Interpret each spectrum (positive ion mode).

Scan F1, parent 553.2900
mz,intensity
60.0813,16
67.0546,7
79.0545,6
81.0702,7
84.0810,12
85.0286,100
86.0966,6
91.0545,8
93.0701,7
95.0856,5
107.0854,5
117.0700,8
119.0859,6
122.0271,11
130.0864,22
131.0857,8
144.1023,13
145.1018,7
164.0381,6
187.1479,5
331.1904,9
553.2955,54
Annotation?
Candidate ion formulas, none certain: C31H41N2O7+ (91% of fragment height). Fragments with one fitting formula: 145.1018 C11H13+, 144.1023 C7H14NO2+, 131.0857 C10H11+, 130.0864 C6H12NO2+, 119.0859 C9H11+, 117.0700 C9H9+, 95.0856 C7H11+, 93.0701 C7H9+, 91.0545 C7H7+, 86.0966 C5H12N+, 85.0286 C4H5O2+, 84.0810 C5H10N+, 81.0702 C6H9+, 79.0545 C6H7+, 67.0546 C5H7+, 60.0813 C3H10N+. Observed at 4.6 min.

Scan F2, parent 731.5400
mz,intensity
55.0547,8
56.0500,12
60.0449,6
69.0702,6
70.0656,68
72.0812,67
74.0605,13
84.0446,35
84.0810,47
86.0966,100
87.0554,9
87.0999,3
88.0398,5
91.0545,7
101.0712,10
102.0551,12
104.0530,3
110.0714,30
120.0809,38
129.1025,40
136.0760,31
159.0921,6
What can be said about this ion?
Fragments with one fitting formula: 159.0921 C10H11N2+, 136.0760 C8H10NO+, 120.0809 C8H10N+, 110.0714 C5H8N3+, 102.0551 C4H8NO2+, 101.0712 C4H9N2O+, 91.0545 C7H7+, 87.0554 C3H7N2O+, 86.0966 C5H12N+, 84.0810 C5H10N+, 84.0446 C4H6NO+, 74.0605 C3H8NO+, 72.0812 C4H10N+, 70.0656 C4H8N+, 69.0702 C5H9+, 60.0449 C2H6NO+, 56.0500 C3H6N+, 55.0547 C4H7+. Observed at 4.8 min.

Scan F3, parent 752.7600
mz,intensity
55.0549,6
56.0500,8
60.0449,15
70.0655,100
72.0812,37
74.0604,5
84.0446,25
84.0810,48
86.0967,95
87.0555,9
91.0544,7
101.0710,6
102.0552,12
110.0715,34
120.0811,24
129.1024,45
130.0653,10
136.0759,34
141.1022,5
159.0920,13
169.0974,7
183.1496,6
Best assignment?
Candidate ion formulas, none certain: C47H98N3O3+ (100% of fragment height). Fragments with one fitting formula: 169.0974 C8H13N2O2+, 159.0920 C10H11N2+, 136.0759 C8H10NO+, 130.0653 C9H8N+, 120.0811 C8H10N+, 110.0715 C5H8N3+, 102.0552 C4H8NO2+, 101.0710 C4H9N2O+, 91.0544 C7H7+, 87.0555 C3H7N2O+, 86.0967 C5H12N+, 84.0810 C5H10N+, 84.0446 C4H6NO+, 74.0604 C3H8NO+, 72.0812 C4H10N+, 70.0655 C4H8N+, 60.0449 C2H6NO+, 56.0500 C3H6N+, 55.0549 C4H7+. Observed at 4.4 min.

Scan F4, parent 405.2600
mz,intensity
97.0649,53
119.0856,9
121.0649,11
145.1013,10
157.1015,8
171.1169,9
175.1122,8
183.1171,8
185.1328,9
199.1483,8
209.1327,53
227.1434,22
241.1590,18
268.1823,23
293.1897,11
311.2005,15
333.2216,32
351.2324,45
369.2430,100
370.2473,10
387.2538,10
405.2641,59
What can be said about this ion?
Ion formula probably C22H38NaO5+. This ion alone may not settle the call. Observed at 4.4 min.

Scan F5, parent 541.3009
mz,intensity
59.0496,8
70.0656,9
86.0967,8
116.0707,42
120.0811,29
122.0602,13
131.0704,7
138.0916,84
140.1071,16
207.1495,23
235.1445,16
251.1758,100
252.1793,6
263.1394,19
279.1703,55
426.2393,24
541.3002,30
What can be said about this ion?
C29H41N4O6+; most likely C29H40N4O6 as [M+H]+. No structure assigned. Observed at 4.6 min.
Peaks: 541.3002 = precursor; 426.2393 = C24H32N3O4+; 279.1703 = C15H23N2O3+; 263.1394 = C14H19N2O3+; 251.1758 = C14H23N2O2+; 235.1445 = C13H19N2O2+; 207.1495 = C12H19N2O+; 140.1071 = C8H14NO+; 138.0916 = C8H12NO+; 131.0704 = C6H11O3+; 122.0602 = C7H8NO+; 120.0811 = C8H10N+; 116.0707 = C5H10NO2+; 86.0967 = C5H12N+; 70.0656 = C4H8N+; 59.0496 = C3H7O+

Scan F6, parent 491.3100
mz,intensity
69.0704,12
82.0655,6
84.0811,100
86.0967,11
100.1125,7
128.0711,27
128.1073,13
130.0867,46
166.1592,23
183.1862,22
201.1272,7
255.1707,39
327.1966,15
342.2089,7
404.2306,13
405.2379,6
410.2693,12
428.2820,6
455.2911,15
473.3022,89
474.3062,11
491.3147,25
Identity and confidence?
Ion formula probably C27H43N2O6+. Observed at 4.6 min.
Peaks: 491.3147 = precursor; 473.3022 = C27H41N2O5+ loss of H2O; 455.2911 = C27H39N2O4+ loss of 2 H2O; 428.2820 = C26H38NO4+ loss of CH5NO2; 410.2693 = C26H36NO3+ loss of CH7NO3; 405.2379 = C22H33N2O5+ loss of C5H10O; 404.2306 = C22H32N2O5+•; 327.1966 = C21H27O3+; 255.1707 = C13H23N2O3+; 201.1272 = C14H17O+; 183.1862 = C11H23N2+; 166.1592 = C11H20N+; 130.0867 = C6H12NO2+; 128.1073 = C7H14NO+; 128.0711 = C6H10NO2+; 100.1125 = C6H14N+; 86.0967 = C5H12N+; 84.0811 = C5H10N+; 82.0655 = C5H8N+; 69.0704 = C5H9+

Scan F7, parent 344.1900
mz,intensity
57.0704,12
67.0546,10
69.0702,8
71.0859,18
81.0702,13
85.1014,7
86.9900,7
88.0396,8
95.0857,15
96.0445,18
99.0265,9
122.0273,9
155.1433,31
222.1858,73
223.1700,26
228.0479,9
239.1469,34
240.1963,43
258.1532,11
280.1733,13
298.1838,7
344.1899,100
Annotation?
C17H30NO4S+; most likely C17H29NO4S as [M+H]+. No structure assigned. Observed at 4.7 min.
Peaks: 344.1899 = precursor; 298.1838 = C16H28NO2S+ loss of CH2O2; 280.1733 = C16H26NOS+ loss of CH2O2 + H2O; 258.1532 = C13H24NO2S+ loss of C4H6O2; 240.1963 = C14H26NO2+; 239.1469 = C14H23OS+; 223.1700 = C14H23O2+; 222.1858 = C14H24NO+; 155.1433 = C10H19O+; 122.0273 = C3H8NO2S+; 99.0265 = C5H7S+; 96.0445 = C5H6NO+; 95.0857 = C7H11+; 88.0396 = C3H6NO2+; 86.9900 = C3H3OS+; 85.1014 = C6H13+; 81.0702 = C6H9+; 71.0859 = C5H11+; 69.0702 = C5H9+; 67.0546 = C5H7+; 57.0704 = C4H9+

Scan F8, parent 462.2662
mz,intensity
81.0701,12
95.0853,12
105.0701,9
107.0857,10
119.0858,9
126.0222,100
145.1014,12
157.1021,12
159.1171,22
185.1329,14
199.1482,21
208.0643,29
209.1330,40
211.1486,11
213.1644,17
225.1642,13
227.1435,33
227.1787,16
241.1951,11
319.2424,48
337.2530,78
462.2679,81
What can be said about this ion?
Ion formula probably C26H40NO4S+. Observed at 4.7 min.
Peaks: 462.2679 = precursor; 337.2530 = C24H33O+; 319.2424 = C24H31+; 241.1951 = C18H25+; 227.1435 = C16H19O+; 225.1642 = C17H21+; 213.1644 = C16H21+; 211.1486 = C16H19+; 209.1330 = C16H17+; 208.0643 = C7H14NO4S+; 199.1482 = C15H19+; 185.1329 = C14H17+; 159.1171 = C12H15+; 157.1021 = C12H13+; 145.1014 = C11H13+; 126.0222 = C2H8NO3S+; 119.0858 = C9H11+; 107.0857 = C8H11+; 105.0701 = C8H9+; 95.0853 = C7H11+; 81.0701 = C6H9+

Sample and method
Organism or sample type: Mus musculus
Mass spectrometer: Q Exactive
Preparation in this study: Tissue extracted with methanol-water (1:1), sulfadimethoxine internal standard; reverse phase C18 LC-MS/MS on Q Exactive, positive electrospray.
Material: caecum
Method: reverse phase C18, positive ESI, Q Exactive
Extract: methanol-water (1:1)
Project: ABX 3D Mouse Plates 1-16
Keywords: 3DMouse
